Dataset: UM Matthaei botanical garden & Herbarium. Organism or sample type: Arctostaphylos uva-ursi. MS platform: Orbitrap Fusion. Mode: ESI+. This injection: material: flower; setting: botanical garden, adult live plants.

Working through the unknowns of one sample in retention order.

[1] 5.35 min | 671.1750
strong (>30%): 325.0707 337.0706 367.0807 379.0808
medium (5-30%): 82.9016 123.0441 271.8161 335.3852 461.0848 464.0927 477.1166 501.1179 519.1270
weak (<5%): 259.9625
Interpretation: Best ion formula, uncertain: C36H31O13+. (p = 0.57).
Peak formulas, by exact mass: m/z 519.1270 C28H23O10+; m/z 501.1179 C28H21O9+; m/z 477.1166 C26H21O9+; m/z 461.0848 C25H17O9+; m/z 379.0808 C21H15O7+; m/z 367.0807 C20H15O7+; m/z 337.0706 C19H13O6+; m/z 325.0707 C18H13O6+; m/z 123.0441 C7H7O2+

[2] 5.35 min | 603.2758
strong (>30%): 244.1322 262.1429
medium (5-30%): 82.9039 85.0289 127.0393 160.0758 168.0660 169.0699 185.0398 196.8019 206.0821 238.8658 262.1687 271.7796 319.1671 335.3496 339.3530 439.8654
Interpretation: Small ions: 168.0660 C8H10NO3+, 127.0393 C6H7O3+, 85.0289 C4H5O2+.

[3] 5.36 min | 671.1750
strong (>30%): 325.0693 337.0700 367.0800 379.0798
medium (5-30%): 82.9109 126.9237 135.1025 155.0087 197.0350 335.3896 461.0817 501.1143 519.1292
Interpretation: Best ion formula, uncertain: C36H31O13+. (p = 0.57).
Peak formulas, by exact mass: m/z 519.1292 C28H23O10+; m/z 379.0798 C21H15O7+; m/z 367.0800 C20H15O7+; m/z 337.0700 C19H13O6+; m/z 325.0693 C18H13O6+; m/z 135.1025 C6H15O3+

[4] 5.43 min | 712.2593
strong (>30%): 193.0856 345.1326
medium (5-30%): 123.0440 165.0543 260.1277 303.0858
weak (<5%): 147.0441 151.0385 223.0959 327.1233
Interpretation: Ranked ion formulas (unconfirmed): C36H42NO14+ (score 0.47, explains 98%).

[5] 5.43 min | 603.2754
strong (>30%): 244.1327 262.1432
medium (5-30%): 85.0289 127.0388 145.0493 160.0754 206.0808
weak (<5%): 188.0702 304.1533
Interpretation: Ranked ion formulas (unconfirmed): C27H43N2O13+ (score 0.22, explains 100%). Small ions: 85.0289 C4H5O2+.

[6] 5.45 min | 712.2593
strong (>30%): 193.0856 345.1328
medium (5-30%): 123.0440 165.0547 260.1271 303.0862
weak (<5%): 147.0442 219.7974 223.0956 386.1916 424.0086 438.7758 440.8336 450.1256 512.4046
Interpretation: Best ion formula, uncertain: C34H43NNaO14+. Another ion of the same compound would help confirm this. (p = 0.54).
Peak formulas, by exact mass: m/z 303.0862 C16H15O6+; m/z 193.0856 C11H13O3+; m/z 165.0547 C9H9O3+; m/z 123.0440 C7H7O2+

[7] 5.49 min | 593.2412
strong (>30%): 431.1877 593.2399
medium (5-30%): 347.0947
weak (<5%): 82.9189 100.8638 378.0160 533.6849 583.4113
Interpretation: Ranked ion formulas (unconfirmed): C21H41N2O17+ (score 0.15, explains 61%). Neutral losses: C6H10O5 to 431.1877.

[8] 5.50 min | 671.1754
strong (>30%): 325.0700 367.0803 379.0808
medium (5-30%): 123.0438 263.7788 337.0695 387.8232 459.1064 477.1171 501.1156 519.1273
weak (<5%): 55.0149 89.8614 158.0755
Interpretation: Best ion formula, uncertain: C36H31O13+. (p = 0.57).
Peak formulas, by exact mass: m/z 519.1273 C28H23O10+; m/z 477.1171 C26H21O9+; m/z 459.1064 C26H19O8+; m/z 379.0808 C21H15O7+; m/z 367.0803 C20H15O7+; m/z 337.0695 C19H13O6+; m/z 325.0700 C18H13O6+; m/z 123.0438 C7H7O2+

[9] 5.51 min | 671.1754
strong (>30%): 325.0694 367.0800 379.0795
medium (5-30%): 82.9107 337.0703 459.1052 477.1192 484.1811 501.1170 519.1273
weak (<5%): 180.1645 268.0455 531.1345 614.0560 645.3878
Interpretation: Best ion formula, uncertain: C36H31O13+. (p = 0.57).
Peak formulas, by exact mass: m/z 519.1273 C28H23O10+; m/z 501.1170 C28H21O9+; m/z 477.1192 C26H21O9+; m/z 367.0800 C20H15O7+; m/z 337.0703 C19H13O6+; m/z 325.0694 C18H13O6+

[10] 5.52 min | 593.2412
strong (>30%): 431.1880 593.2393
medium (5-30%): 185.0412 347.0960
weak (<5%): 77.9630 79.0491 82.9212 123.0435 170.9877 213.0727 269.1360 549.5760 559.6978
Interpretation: Ranked ion formulas (unconfirmed): C30H41O10S+ (score 0.18, explains 66%). Neutral losses: C6H10O5 to 431.1880.

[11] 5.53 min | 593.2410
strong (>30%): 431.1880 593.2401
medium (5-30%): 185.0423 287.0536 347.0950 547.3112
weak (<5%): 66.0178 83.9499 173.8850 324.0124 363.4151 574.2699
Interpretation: Ranked ion formulas (unconfirmed): C30H41O10S+ (score 0.08, explains 59%). Neutral losses: C6H10O5 to 431.1880.

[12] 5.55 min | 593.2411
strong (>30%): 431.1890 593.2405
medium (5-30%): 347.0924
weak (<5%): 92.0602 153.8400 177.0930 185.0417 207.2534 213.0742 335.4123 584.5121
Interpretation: Ranked ion formulas (unconfirmed): C28H44NaO8P2+ (score 0.59, explains 69%). Top candidate: [M+Na]+ of C28H44O8P2. Assuming C28H44NaO8P2+: peaks explained: 347.0924 C16H22NaO3P2+, 213.0742 C8H14NaO5+, 185.0417 C6H10NaO5+. Neutral losses: C6H10O5 to 431.1890.

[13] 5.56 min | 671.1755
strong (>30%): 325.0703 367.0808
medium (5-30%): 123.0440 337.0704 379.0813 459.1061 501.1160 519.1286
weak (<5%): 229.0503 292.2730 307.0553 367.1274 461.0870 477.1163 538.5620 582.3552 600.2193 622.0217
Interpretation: Best ion formula, uncertain: C36H31O13+. (p = 0.57).
Peak formulas, by exact mass: m/z 519.1286 C28H23O10+; m/z 501.1160 C28H21O9+; m/z 461.0870 C25H17O9+; m/z 459.1061 C26H19O8+; m/z 379.0813 C21H15O7+; m/z 367.0808 C20H15O7+; m/z 337.0704 C19H13O6+; m/z 325.0703 C18H13O6+; m/z 123.0440 C7H7O2+

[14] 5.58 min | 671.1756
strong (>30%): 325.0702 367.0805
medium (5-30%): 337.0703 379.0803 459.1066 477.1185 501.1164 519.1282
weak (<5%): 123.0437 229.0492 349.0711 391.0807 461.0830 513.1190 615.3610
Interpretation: Best ion formula, uncertain: C36H31O13+. (p = 0.57).
Peak formulas, by exact mass: m/z 519.1282 C28H23O10+; m/z 501.1164 C28H21O9+; m/z 477.1185 C26H21O9+; m/z 459.1066 C26H19O8+; m/z 379.0803 C21H15O7+; m/z 367.0805 C20H15O7+; m/z 337.0703 C19H13O6+; m/z 325.0702 C18H13O6+; m/z 123.0437 C7H7O2+

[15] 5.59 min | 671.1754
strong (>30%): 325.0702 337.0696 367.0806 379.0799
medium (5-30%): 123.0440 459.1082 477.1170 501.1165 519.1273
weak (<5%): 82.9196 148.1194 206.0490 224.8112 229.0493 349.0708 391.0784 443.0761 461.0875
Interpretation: Best ion formula, uncertain: C36H31O13+. (p = 0.57).
Peak formulas, by exact mass: m/z 519.1273 C28H23O10+; m/z 501.1165 C28H21O9+; m/z 477.1170 C26H21O9+; m/z 459.1082 C26H19O8+; m/z 379.0799 C21H15O7+; m/z 367.0806 C20H15O7+; m/z 337.0696 C19H13O6+; m/z 325.0702 C18H13O6+; m/z 123.0440 C7H7O2+

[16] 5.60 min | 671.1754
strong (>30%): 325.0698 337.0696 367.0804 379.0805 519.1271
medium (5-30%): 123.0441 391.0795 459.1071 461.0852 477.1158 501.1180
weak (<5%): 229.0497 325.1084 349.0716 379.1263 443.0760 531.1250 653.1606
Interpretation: Best ion formula, uncertain: C36H31O13+. (p = 0.57).
Peak formulas, by exact mass: m/z 519.1271 C28H23O10+; m/z 501.1180 C28H21O9+; m/z 461.0852 C25H17O9+; m/z 459.1071 C26H19O8+; m/z 379.0805 C21H15O7+; m/z 367.0804 C20H15O7+; m/z 337.0696 C19H13O6+; m/z 325.0698 C18H13O6+; m/z 123.0441 C7H7O2+

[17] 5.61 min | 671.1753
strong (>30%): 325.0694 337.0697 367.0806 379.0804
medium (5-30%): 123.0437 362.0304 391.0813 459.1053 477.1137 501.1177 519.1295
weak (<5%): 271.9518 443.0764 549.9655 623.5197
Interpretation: Best ion formula, uncertain: C36H31O13+. (p = 0.57).
Peak formulas, by exact mass: m/z 519.1295 C28H23O10+; m/z 501.1177 C28H21O9+; m/z 477.1137 C33H17O4+; m/z 443.0764 C25H15O8+; m/z 391.0813 C22H15O7+; m/z 379.0804 C21H15O7+; m/z 367.0806 C20H15O7+; m/z 337.0697 C19H13O6+; m/z 325.0694 C18H13O6+; m/z 123.0437 C7H7O2+

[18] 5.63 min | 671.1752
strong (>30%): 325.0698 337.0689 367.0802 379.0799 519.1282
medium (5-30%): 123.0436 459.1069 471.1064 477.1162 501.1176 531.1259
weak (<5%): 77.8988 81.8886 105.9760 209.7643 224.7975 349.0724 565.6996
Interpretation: Best ion formula, uncertain: C36H31O13+. (p = 0.57).
Peak formulas, by exact mass: m/z 519.1282 C28H23O10+; m/z 501.1176 C28H21O9+; m/z 477.1162 C26H21O9+; m/z 471.1064 C27H19O8+; m/z 459.1069 C26H19O8+; m/z 379.0799 C21H15O7+; m/z 367.0802 C20H15O7+; m/z 349.0724 C20H13O6+; m/z 325.0698 C18H13O6+; m/z 123.0436 C7H7O2+

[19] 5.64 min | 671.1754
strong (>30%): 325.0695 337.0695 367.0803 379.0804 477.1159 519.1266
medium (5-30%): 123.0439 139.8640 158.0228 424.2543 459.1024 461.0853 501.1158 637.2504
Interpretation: Best ion formula, uncertain: C36H31O13+. (p = 0.57).
Peak formulas, by exact mass: m/z 519.1266 C28H23O10+; m/z 461.0853 C25H17O9+; m/z 379.0804 C21H15O7+; m/z 367.0803 C20H15O7+; m/z 337.0695 C19H13O6+; m/z 325.0695 C18H13O6+; m/z 123.0439 C7H7O2+

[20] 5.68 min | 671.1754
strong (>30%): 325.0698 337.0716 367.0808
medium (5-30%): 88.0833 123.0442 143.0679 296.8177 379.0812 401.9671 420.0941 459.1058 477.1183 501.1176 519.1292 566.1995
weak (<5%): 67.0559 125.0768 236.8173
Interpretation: Best ion formula, uncertain: C36H31O13+. (p = 0.57).
Peak formulas, by exact mass: m/z 519.1292 C28H23O10+; m/z 501.1176 C28H21O9+; m/z 477.1183 C26H21O9+; m/z 459.1058 C26H19O8+; m/z 379.0812 C21H15O7+; m/z 367.0808 C20H15O7+; m/z 337.0716 C19H13O6+; m/z 325.0698 C18H13O6+; m/z 123.0442 C7H7O2+

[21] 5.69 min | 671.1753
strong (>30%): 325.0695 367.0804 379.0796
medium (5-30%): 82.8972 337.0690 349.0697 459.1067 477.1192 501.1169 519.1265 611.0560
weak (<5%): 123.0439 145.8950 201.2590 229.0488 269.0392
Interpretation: Best ion formula, uncertain: C36H31O13+. (p = 0.57).
Peak formulas, by exact mass: m/z 519.1265 C28H23O10+; m/z 501.1169 C28H21O9+; m/z 477.1192 C26H21O9+; m/z 459.1067 C26H19O8+; m/z 367.0804 C20H15O7+; m/z 349.0697 C20H13O6+; m/z 325.0695 C18H13O6+; m/z 229.0488 C13H9O4+

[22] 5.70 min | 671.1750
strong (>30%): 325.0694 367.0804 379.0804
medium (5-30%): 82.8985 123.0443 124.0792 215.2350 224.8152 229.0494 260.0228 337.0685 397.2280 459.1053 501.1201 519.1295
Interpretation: Best ion formula, uncertain: C36H31O13+. (p = 0.57).
Peak formulas, by exact mass: m/z 519.1295 C28H23O10+; m/z 501.1201 C28H21O9+; m/z 379.0804 C21H15O7+; m/z 367.0804 C20H15O7+; m/z 325.0694 C18H13O6+; m/z 229.0494 C13H9O4+; m/z 123.0443 C7H7O2+

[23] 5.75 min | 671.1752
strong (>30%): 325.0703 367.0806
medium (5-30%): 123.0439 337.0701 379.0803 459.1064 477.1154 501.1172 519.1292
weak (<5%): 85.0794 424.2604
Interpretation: Best ion formula, uncertain: C36H31O13+. (p = 0.57).
Peak formulas, by exact mass: m/z 519.1292 C28H23O10+; m/z 501.1172 C28H21O9+; m/z 459.1064 C26H19O8+; m/z 379.0803 C21H15O7+; m/z 367.0806 C20H15O7+; m/z 337.0701 C19H13O6+; m/z 325.0703 C18H13O6+; m/z 123.0439 C7H7O2+

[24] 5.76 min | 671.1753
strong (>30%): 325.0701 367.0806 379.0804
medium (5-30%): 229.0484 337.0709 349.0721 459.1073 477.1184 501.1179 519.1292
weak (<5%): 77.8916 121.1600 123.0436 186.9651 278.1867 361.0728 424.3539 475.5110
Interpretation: Best ion formula, uncertain: C36H31O13+. (p = 0.57).
Peak formulas, by exact mass: m/z 519.1292 C28H23O10+; m/z 501.1179 C28H21O9+; m/z 477.1184 C26H21O9+; m/z 459.1073 C26H19O8+; m/z 379.0804 C21H15O7+; m/z 367.0806 C20H15O7+; m/z 349.0721 C20H13O6+; m/z 337.0709 C19H13O6+; m/z 325.0701 C18H13O6+; m/z 123.0436 C7H7O2+

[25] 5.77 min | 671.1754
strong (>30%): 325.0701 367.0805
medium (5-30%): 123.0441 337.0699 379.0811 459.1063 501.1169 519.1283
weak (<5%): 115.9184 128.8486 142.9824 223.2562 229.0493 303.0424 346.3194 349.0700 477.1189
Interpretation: Best ion formula, uncertain: C36H31O13+. (p = 0.57).
Peak formulas, by exact mass: m/z 519.1283 C28H23O10+; m/z 501.1169 C28H21O9+; m/z 459.1063 C26H19O8+; m/z 379.0811 C21H15O7+; m/z 367.0805 C20H15O7+; m/z 349.0700 C20H13O6+; m/z 337.0699 C19H13O6+; m/z 325.0701 C18H13O6+; m/z 123.0441 C7H7O2+
